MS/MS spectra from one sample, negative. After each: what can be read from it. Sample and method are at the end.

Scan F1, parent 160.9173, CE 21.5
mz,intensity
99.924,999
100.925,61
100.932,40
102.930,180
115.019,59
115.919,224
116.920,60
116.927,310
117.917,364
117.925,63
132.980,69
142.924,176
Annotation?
Reads as inorganic or metal-containing ion. The spectrum may be mixed. It comes off at 0.4 min.

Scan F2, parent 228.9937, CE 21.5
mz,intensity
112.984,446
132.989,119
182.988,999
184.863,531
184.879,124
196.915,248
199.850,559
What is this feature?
Reads as inorganic or metal-containing ion. The spectrum may be mixed. It comes off at 0.4 min.

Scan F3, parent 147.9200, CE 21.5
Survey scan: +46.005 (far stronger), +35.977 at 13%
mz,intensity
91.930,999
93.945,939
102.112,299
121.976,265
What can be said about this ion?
Reads as inorganic or metal-containing ion. It comes off at 0.4 min.

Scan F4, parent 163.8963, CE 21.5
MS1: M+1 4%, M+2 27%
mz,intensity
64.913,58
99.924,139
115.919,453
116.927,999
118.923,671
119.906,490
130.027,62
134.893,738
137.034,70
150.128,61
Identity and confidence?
Reads as inorganic or metal-containing ion. It comes off at 0.5 min.

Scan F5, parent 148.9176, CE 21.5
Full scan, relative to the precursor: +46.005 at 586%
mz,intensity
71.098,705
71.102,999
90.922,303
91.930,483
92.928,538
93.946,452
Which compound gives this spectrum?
Reads as inorganic or metal-containing ion. It comes off at 0.5 min.

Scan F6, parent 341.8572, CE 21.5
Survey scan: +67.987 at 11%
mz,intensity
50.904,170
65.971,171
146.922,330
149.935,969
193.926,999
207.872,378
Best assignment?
Reads as inorganic or metal-containing ion. It comes off at 0.5 min.

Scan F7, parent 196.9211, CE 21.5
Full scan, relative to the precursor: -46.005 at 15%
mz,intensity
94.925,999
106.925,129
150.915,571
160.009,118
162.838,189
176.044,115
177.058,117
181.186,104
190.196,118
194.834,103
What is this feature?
Reads as inorganic or metal-containing ion. It comes off at 0.5 min.

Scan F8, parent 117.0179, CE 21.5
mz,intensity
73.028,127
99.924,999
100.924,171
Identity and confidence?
Reads as inorganic or metal-containing ion. The spectrum may be mixed. It comes off at 0.5 min.

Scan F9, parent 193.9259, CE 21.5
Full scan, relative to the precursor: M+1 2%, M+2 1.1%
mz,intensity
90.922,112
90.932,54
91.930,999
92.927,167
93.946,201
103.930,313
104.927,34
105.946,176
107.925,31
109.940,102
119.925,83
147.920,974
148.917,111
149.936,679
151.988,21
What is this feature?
Reads as inorganic or metal-containing ion. It comes off at 0.6 min.

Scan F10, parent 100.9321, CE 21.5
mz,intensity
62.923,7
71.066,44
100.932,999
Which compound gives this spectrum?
Reads as inorganic or metal-containing ion. A better scan would help confirm this. It comes off at 0.6 min.

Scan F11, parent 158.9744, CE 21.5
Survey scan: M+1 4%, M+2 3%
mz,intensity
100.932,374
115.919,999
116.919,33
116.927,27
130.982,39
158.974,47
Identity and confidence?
Reads as inorganic or metal-containing ion. It comes off at 0.6 min.

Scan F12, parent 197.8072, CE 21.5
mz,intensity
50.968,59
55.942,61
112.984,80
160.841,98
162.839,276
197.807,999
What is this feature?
Reads as inorganic or metal-containing ion. It comes off at 0.6 min.

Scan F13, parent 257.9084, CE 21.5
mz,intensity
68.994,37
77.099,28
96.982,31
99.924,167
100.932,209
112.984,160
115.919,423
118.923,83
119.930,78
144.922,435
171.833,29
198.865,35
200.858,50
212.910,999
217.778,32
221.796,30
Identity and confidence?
Reads as inorganic or metal-containing ion. It comes off at 0.6 min.

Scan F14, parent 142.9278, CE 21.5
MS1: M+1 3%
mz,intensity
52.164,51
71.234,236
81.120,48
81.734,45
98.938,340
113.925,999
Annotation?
Reads as inorganic or metal-containing ion. A better scan would help confirm this. It comes off at 0.6 min.

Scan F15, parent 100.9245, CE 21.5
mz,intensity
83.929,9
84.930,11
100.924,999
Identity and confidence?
Reads as inorganic or metal-containing ion. A better scan would help confirm this. The spectrum may be mixed. It comes off at 0.6 min.

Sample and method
Sample origin: Solanum lycopersicum
Mass spectrometer: Thermo Q Exactive Plus Orbitrap
Study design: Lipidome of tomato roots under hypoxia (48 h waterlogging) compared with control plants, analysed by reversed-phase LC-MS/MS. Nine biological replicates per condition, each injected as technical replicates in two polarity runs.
Material: roots
Strain: Moneymaker
Method: C30 reversed phase, negative mode
Treatment: control (no waterlogging)
Extract: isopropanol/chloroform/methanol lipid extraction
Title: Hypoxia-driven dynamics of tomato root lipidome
